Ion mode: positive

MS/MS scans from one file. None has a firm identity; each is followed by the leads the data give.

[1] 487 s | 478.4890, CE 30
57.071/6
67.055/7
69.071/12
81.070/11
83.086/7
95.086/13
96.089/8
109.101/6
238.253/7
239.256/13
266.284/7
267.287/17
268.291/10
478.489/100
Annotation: Tentative composition C32H62NO+. The selected precursor is its M+2 isotope peak.

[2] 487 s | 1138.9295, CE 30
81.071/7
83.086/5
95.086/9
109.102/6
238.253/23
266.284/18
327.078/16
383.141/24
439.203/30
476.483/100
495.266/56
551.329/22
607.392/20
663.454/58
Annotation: Fragments with one fitting formula: 109.102 C8H13+, 95.086 C7H11+, 83.086 C6H11+, 81.071 C6H9+. Formula: undetermined. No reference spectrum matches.

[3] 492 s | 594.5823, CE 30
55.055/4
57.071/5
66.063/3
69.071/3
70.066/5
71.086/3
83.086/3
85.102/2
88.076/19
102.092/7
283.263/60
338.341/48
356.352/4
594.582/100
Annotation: Ion formula C38H76NO3+; adduct and structure open.

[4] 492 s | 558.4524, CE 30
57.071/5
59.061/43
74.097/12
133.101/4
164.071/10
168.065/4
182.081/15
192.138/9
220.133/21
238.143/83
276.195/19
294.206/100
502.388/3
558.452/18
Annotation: Fragments with one fitting formula: 74.097 C4H12N+, 59.061 C2H7N2+. Formula: undetermined. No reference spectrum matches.

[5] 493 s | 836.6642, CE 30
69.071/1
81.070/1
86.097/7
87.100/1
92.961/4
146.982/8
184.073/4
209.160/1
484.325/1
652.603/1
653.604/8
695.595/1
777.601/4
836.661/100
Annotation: Fragments with one fitting formula: 86.097 C5H12N+, 81.070 C6H9+, 69.071 C5H9+. Formula: undetermined. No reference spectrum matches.

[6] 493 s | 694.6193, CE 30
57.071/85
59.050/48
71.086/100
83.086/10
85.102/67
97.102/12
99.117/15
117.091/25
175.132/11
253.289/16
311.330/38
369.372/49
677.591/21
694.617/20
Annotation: C39H84NO8+; most likely C39H80O8 as [M+NH4]+. No structure assigned. Likely class: Organooxygen compounds.
Candidates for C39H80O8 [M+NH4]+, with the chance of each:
  CCCCCCCCCCCCCCCCCCOCC(C)OCC(C)OCC(C)OCC(C)OCC(C)OCC(C)OCC(C)O (in silico) (0.13)
  CCCCCCCCCCCCCCCCCCOC(C)COC(C)COC(C)COC(C)COC(C)COC(C)COC(C)CO (0.06)
  none of these (0.81)
Annotated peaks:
  m/z 694.617 C39H84NO8+ (precursor)
  m/z 117.091 C6H13O2+
  m/z 99.117 C7H15+
  m/z 97.102 C7H13+
  m/z 85.102 C6H13+
  m/z 83.086 C6H11+
  m/z 71.086 C5H11+
  m/z 59.050 C3H7O+
  m/z 57.071 C4H9+

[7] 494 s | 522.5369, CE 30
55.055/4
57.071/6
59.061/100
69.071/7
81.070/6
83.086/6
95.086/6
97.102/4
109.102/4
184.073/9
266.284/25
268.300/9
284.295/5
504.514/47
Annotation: Fragments with one fitting formula: 95.086 C7H11+, 83.086 C6H11+, 81.070 C6H9+, 69.071 C5H9+, 59.061 C2H7N2+, 57.071 C4H9+. Formula: undetermined. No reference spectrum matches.

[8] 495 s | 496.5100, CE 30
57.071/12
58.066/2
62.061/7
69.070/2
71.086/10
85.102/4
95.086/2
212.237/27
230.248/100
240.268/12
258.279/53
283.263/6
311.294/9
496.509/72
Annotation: Tentative composition C32H66NO2+.
Annotated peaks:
  m/z 496.509 C32H66NO2+ (precursor)
  m/z 230.248 C14H32NO+
  m/z 212.237 C14H30N+
  m/z 71.086 C5H11+
  m/z 62.061 C2H8NO+
  m/z 57.071 C4H9+

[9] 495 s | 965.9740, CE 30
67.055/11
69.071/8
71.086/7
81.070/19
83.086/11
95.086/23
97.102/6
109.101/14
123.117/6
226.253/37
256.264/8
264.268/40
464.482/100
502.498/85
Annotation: Fragments with one fitting formula: 123.117 C9H15+, 109.101 C8H13+, 97.102 C7H13+, 95.086 C7H11+, 83.086 C6H11+, 81.070 C6H9+, 71.086 C5H11+, 69.071 C5H9+, 67.055 C5H7+. Formula: undetermined. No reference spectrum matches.

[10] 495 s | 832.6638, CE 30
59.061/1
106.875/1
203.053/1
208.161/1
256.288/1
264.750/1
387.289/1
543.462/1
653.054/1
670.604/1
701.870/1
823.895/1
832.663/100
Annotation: Ion formula C48H91NNaO8+; adduct and structure open. This ion alone may not settle the call.

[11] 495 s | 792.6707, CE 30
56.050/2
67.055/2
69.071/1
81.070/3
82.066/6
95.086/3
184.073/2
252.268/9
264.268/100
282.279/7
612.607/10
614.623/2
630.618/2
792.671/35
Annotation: Ion formula C48H90NO7+; adduct and structure open.

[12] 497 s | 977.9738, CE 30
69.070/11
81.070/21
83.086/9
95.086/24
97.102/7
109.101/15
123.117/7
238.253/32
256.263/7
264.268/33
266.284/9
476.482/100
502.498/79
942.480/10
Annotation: Fragments with one fitting formula: 123.117 C9H15+, 109.101 C8H13+, 97.102 C7H13+, 95.086 C7H11+, 83.086 C6H11+, 81.070 C6H9+, 69.070 C5H9+. Formula: undetermined. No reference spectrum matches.

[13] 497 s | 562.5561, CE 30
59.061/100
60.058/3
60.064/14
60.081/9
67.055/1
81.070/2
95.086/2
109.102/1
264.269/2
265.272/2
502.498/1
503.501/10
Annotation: Fragments with one fitting formula: 60.081 C3H10N+, 59.061 C2H7N2+. Formula: undetermined. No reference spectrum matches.

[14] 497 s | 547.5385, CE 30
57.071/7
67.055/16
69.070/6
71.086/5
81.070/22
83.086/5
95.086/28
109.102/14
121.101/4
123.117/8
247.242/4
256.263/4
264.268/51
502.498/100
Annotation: Fragments with one fitting formula: 123.117 C9H15+, 109.102 C8H13+, 95.086 C7H11+, 83.086 C6H11+, 81.070 C6H9+, 71.086 C5H11+, 69.070 C5H9+, 67.055 C5H7+, 57.071 C4H9+. Formula: undetermined. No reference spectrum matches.

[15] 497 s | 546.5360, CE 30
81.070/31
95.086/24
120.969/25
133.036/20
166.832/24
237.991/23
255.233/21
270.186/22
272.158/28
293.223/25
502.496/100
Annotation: Fragments with one fitting formula: 95.086 C7H11+, 81.070 C6H9+. Formula: undetermined. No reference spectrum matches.
